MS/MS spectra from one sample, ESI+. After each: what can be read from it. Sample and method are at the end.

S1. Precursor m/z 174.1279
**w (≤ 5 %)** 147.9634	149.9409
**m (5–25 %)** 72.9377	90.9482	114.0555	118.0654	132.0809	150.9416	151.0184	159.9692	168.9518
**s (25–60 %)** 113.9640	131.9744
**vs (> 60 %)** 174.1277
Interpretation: Best ion formula, uncertain: C12H16N+. This scan alone may not settle the call. Observed at 0.8 min.

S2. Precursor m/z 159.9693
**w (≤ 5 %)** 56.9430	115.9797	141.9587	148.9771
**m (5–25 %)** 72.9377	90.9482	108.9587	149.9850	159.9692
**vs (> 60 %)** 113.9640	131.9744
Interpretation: Likely inorganic or metal-containing ion. Observed at 0.9 min.

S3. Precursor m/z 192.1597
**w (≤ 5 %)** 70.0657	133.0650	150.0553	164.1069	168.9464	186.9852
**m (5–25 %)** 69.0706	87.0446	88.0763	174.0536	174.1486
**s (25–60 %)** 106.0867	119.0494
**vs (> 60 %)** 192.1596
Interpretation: Best ion formula, uncertain: C9H22NO3+. Class: Organonitrogen compounds. This scan alone may not settle the call. Observed at 0.9 min.
Peak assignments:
- 69.0706: C5H9+
- 70.0657: C4H8N+
- 87.0446: C4H7O2+
- 88.0763: C4H10NO+
- 106.0867: C4H12NO2+ (loss of C5H10O)
- 174.1486: C9H20NO2+ (loss of H2O)
- 192.1596: C9H22NO3+ (precursor)

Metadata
Run details: method: laboratory 7; run type: blank
Dataset: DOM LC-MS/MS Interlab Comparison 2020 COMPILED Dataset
